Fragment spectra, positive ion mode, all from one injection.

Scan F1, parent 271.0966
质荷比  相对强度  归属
131.049  10  C9H7O+
147.044  44  C9H7O2+
159.044  13  C10H7O2+
203.034  100  C11H7O4+ (C5H8 lost)
204.038  10
ID: Tentatively Imperatorin, CC(C)=CCOc1c2occc2cc2ccc(=O)oc12 (C16H14O4, [M+H]+). (p = 0.61). RT = 6.7 min.
Structure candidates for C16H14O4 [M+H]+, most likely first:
  Imperatorin, CC(C)=CCOc1c2occc2cc2ccc(=O)oc12: 0.61
  isoimperatorin, CC(C)=CCOc1c2ccoc2cc2oc(=O)ccc12: 0.09
  9-(2-methylbut-3-en-2-yloxy)furo[3,2-g]chromen-7-one, C=CC(C)(C)Oc1c2occc2cc2ccc(=O)oc12: 0.09
  not listed: 0.21

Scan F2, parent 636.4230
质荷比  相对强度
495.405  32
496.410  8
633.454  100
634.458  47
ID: Ion formula C32H63NO9P+; adduct and structure open. A better scan would help confirm this. Some main peaks are unassigned, so the spectrum may be mixed. RT = 8.5 min

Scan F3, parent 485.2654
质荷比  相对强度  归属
81.070  8  C6H9+
91.056  7
93.069  5  C7H9+
95.087  11
123.117  8  C9H15+
133.100  4
135.116  6  C10H15+
147.118  5
148.997  100  C2H7NaO4P+
167.006  7
223.035  5  C5H13NaO6P+
321.249  10
337.274  89  C21H37O3+
338.278  24
359.252  9
483.339  5
485.266  42  C23H43NaO7P+ precursor
ID: Tentatively CCCCCC=CCC=CCCCCCCCC(=O)OCC(O)COP(=O)(O)OCC or a related isomer (C23H43O7P, [M+Na]+). Likely class: Glycerophospholipids. (p = 0.52). RT = 7.5 min.
Structure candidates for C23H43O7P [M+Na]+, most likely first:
  CCCCCC=CCC=CCCCCCCCC(=O)OCC(O)COP(=O)(O)OCC: 0.35
  CCCCCC=CCC=CCCCCCCCC(=O)OCC(O)COP(=O)(OC)OC (in silico): 0.07
  not listed: 0.58

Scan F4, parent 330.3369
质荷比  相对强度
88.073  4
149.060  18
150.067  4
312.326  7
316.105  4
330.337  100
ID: Ion formula C20H44NO2+; adduct and structure open. RT = 7.1 min

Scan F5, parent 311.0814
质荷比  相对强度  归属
92.049  15  C6H6N+ (*c1ccc(N)cc1)
108.044  38  C6H6NO+
154.060  9  C6H8N3O2+ (*Nc1cc(OC)nc(OC)n1)
155.069  7
156.011  44  C6H6NO2S+ (*S(=O)(=O)c1ccc(N)cc1)
156.077  100  C6H10N3O2+ (*Nc1cc(OC)nc(OC)n1)
157.080  6
173.059  7
218.024  10  C6H8N3O4S+ (*S(=O)(=O)Nc1cc(OC)nc(OC)n1)
230.080  5
245.104  14  C12H13N4O2+ (H2O2S lost)
311.082  26  C12H15N4O4S+ precursor
ID: Likely Sulfadimethoxine, COc1cc(NS(=O)(=O)c2ccc(N)cc2)nc(OC)n1 (C12H14N4O4S, [M+H]+). Likely class: Benzene and substituted derivatives. (p = 0.79). RT = 4.4 min.
Structure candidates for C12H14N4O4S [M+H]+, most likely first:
  Sulfadimethoxine, COc1cc(NS(=O)(=O)c2ccc(N)cc2)nc(OC)n1: 0.79
  sulphamoprine, COc1cc(OC)nc(NS(=O)(=O)c2ccc(N)cc2)n1: 0.09
  Sulfadoxine, COc1ncnc(NS(=O)(=O)c2ccc(N)cc2)c1OC: 0.05
  not listed: 0.07

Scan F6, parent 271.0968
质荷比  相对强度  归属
129.033  5  C9H5O+
131.048  7
147.044  59  C9H7O2+
148.044  5
157.031  6
175.038  14
203.033  100  C11H7O4+ (C5H8 lost)
204.035  7
215.034  10  C12H7O4+ (C4H8 lost)
ID: Best ion formula, uncertain: C16H15O4+. This spectrum alone may not be enough to confirm it. (p = 0.61). RT = 6.3 min

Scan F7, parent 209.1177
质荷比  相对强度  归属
91.054  5  C7H7+
93.033  7  C6H5O+
103.055  10  C8H7+
108.057  5
110.037  20  C6H6O2+•
115.053  6
116.062  5
119.048  20
121.065  5  C8H9O+ (C4H8O2 lost)
125.059  47  C7H9O2+ (C5H8O lost)
131.048  12
133.064  10  C9H9O+ (C3H8O2 lost)
138.028  6
147.046  10
151.073  22
153.054  100  C8H9O3+ (C4H8 lost)
154.055  14
161.061  5
163.075  12  C10H11O2+ (C2H6O lost)
164.081  5
168.077  40  C9H12O3+•
179.069  12  C10H11O3+ (C2H6 lost)
180.071  4
194.093  13  C11H14O3+•
ID: Ion formula C12H17O3+; adduct and structure open. Likely class: Phenol ethers. (p = 1.00). RT = 5.9 min

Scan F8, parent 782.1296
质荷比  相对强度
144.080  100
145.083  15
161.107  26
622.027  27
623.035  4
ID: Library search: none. Formula: undetermined. Small ions: 161.107 C10H13N2+, 144.080 C10H10N+. RT = 1.3 min

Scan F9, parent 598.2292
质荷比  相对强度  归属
84.081  53  C5H10N+
109.031  4
124.075  5
126.091  7  C7H12NO+
127.039  4  C6H7O3+
142.083  4
144.102  11  C7H14NO2+
147.044  100  C9H7O2+
148.050  6
210.109  6
252.124  32  C13H18NO4+
253.130  5
270.134  39  C13H20NO5+
271.137  7
288.142  10
291.085  5  C15H15O6+
301.071  29  C16H13O6+
302.073  8
351.112  5
416.170  51  C22H26NO7+
417.174  8
434.181  89  C22H28NO8+
435.184  21
452.190  9  C22H30NO9+
598.229  79  C31H36NO11+ precursor
ID: Ion C31H36NO11+, likely [M+H]+ of C31H35NO11; structure open. (p = 0.80). RT = 4.4 min

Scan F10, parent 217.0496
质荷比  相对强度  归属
118.042  11  C8H6O+•
131.050  6  C9H7O+ (C3H2O3 lost)
145.028  5  C9H5O2+ (C3H4O2 lost)
146.036  16  C9H6O2+•
161.060  36  C10H9O2+ (C2O2 lost)
174.031  98  C10H6O3+•
175.034  7
185.023  5
189.055  8  C11H9O3+ (CO lost)
202.026  100  C11H6O4+•
203.029  6
217.050  27  C12H9O4+ precursor
ID: [M+H]+ of C12H8O4; probably Bergapten, COc1c2ccoc2cc2oc(=O)ccc12 or a near isomer. Likely class: Coumarins and derivatives. (p = 0.73). RT = 4.9 min.
Structure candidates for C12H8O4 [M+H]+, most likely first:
  Bergapten, COc1c2ccoc2cc2oc(=O)ccc12: 0.45
  methoxsalen, COc1c2occc2cc2ccc(=O)oc12: 0.06
  4-methoxyfuro[2,3-f]chromen-7-one, COc1cc2oc(=O)ccc2c2occc12: 0.06
  not listed: 0.43

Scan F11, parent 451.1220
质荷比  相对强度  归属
120.078  9
167.033  4  C8H7O4+
181.089  9
182.087  4
187.038  4  C11H7O3+
201.007  8
203.068  10  C10H12NaO3+
219.017  9
227.055  14  C10H11O6+
237.029  15
243.049  4  C10H11O7+
258.043  7
271.044  12
287.055  15
365.120  26  C16H22NaO8+ (C3H2O3 lost)
366.127  7
384.072  5
389.109  5  C16H21O11+ (C3H3Na lost)
399.090  5
407.133  94  C18H24NaO9+ (CO2 lost)
408.133  19
411.163  6
436.098  16  C18H21NaO11+•
449.143  10
449.274  7
451.122  100  C19H24NaO11+ precursor
ID: Ion C19H24NaO11+, likely [M+Na]+ of C19H24O11; structure open. (p = 0.77). RT = 3.9 min

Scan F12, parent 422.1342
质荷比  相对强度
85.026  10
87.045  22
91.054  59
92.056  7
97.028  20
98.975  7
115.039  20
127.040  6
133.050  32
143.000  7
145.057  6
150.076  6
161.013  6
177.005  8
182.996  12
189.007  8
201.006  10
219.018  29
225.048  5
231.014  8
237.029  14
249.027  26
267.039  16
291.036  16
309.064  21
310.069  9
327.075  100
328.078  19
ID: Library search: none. Formula: undetermined. Small ions: 127.040 C6H7O3+, 115.039 C5H7O3+, 97.028 C5H5O2+, 91.054 C7H7+, 87.045 C4H7O2+. RT = 3.0 min

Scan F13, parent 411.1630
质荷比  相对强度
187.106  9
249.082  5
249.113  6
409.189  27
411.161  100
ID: Best ion formula, uncertain: C18H28NaO9+. A better scan would help confirm this. RT = 3.2 min

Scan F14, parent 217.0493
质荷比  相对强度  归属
118.041  6
145.031  6
146.037  16  C9H6O2+•
161.059  36  C10H9O2+ (C2O2 lost)
173.060  6  C11H9O2+ (CO2 lost)
174.031  78  C10H6O3+•
175.033  7
189.052  6
202.026  100  C11H6O4+•
203.026  11
217.050  29  C12H9O4+ precursor
ID: [M+H]+ of C12H8O4; probably Bergapten, COc1c2ccoc2cc2oc(=O)ccc12 or a near isomer. Likely class: Coumarins and derivatives. (p = 0.73). RT = 4.9 min.
Structure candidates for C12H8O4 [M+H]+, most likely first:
  Bergapten, COc1c2ccoc2cc2oc(=O)ccc12: 0.45
  methoxsalen, COc1c2occc2cc2ccc(=O)oc12: 0.06
  4-methoxyfuro[2,3-f]chromen-7-one, COc1cc2oc(=O)ccc2c2occc12: 0.06
  not listed: 0.43

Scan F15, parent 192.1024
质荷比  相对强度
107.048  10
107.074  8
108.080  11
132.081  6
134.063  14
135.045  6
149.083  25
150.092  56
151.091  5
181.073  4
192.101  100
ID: Ion formula C11H14NO2+; adduct and structure open. A better scan would help confirm this. RT = 2.7 min

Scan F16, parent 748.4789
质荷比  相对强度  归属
111.045  4  C6H7O2+
137.060  16  C8H9O2+
231.174  5  C16H23O+
249.186  17  C16H25O2+
277.180  94  C17H25O3+
278.184  18
295.192  6
313.275  22  C19H37O3+
314.279  4
320.222  9  C19H30NO3+
351.217  20  C20H31O5+
573.491  16
574.492  12
589.448  100  C36H61O6+
590.451  36
591.453  10
607.458  36  C36H63O7+
608.458  17  C36H65O5P+•
712.453  4  C38H67NO9P+ (2 H2O lost)
730.461  10
731.471  4
748.482  11  C38H71NO11P+ precursor
ID: Best ion formula, uncertain: C38H71NO11P+. RT = 8.3 min

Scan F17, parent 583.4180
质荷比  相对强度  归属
105.071  8  C8H9+
107.085  8  C8H11+
119.087  13
121.101  13  C9H13+
133.099  12
135.115  15
137.095  8  C9H13O+
145.102  21  C11H13+
147.119  8
151.074  7
159.119  9
165.092  19  C10H13O2+
169.100  9  C13H13+
171.116  10  C13H15+
173.134  12
175.149  14
187.152  7
189.128  7
203.145  12
207.136  8
209.138  7
211.149  8  C16H19+
221.154  32  C14H21O2+
364.237  7
377.245  7
491.352  100  C33H47O3+ (C7H8 lost)
492.356  36
583.414  56  C40H55O3+ precursor
ID: Best ion formula, uncertain: C40H55O3+. (p = 0.60). RT = 7.8 min.
Structure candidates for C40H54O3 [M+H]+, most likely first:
  Cyclodiadinoxanthin, CC(C#CC1=C(C)CC(O)CC1(C)C)=CC=CC(C)=CC=CC=C(C)C=CC=C(C)C=CC12OC(CC1(C)C)CC2(C)O: 0.09
  Adonixanthin, CC(C=CC=C(C)C=CC1=C(C)CC(O)CC1(C)C)=CC=CC=C(C)C=CC=C(C)C=CC1=C(C)C(=O)C(O)CC1(C)C: 0.08
  CC(C#CC1=C(C)CC(O)CC1(C)C)=CC=CC(C)=CC=CC=C(C)C=CC=C(C)C=CC(=O)C1(C)CC(O)CC1(C)C (in silico): 0.05
  not listed: 0.78

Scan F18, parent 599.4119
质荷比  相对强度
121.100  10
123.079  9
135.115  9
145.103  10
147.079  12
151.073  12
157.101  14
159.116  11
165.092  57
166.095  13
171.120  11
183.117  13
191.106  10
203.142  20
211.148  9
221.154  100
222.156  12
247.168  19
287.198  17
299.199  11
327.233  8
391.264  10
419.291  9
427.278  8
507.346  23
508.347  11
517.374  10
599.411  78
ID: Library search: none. Formula: undetermined. Mass differences fit C3H9NO2 to 508.347. Small ions: 157.101 C12H13+. RT = 7.4 min

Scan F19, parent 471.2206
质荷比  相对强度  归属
141.017  7
219.021  3
271.061  5
333.085  3
335.095  51  C11H20NaO10+
336.099  8
469.220  4
471.220  100  C21H36NaO10+ precursor
ID: Ion C21H36NaO10+, likely [M+Na]+ of C21H36O10; structure open. (p = 0.79). RT = 4.4 min.
Structure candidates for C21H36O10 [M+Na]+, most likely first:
  C=CC(C)(CCC=C(C)C)OC1OC(COC2OC(CO)C(O)C2O)C(O)C(O)C1O: 0.10
  CC(C)=CCCC(C)=CCOC1OC(CO)C(O)C(O)C1OC1OC(CO)C(O)C1O: 0.05
  CC(C)=CCCC(C)=CCOC1OC(COC2OC(CO)C(O)C2O)C(O)C(O)C1O: 0.05
  Linalyl beta-vicianoside, C=CC(C)(CCC=C(C)C)OC1OC(COC2OCC(O)C(O)C2O)C(O)C(O)C1O: 0.04
  not listed: 0.76

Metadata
Source given for the study: food metagenome
Acquired on: maXis
Preparation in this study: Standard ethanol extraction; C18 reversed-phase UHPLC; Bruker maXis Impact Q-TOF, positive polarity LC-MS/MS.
Method: C18 RP-UHPLC, positive mode LC-MS/MS, Bruker maXis Impact
Extract: ethanol
Material: curly parsley
Title: GFOP - Food - Plate2 fruit vegetable
Keywords: Global FoodOmics, GFOP, Food, fruit, vegetable, microbiome
Accession: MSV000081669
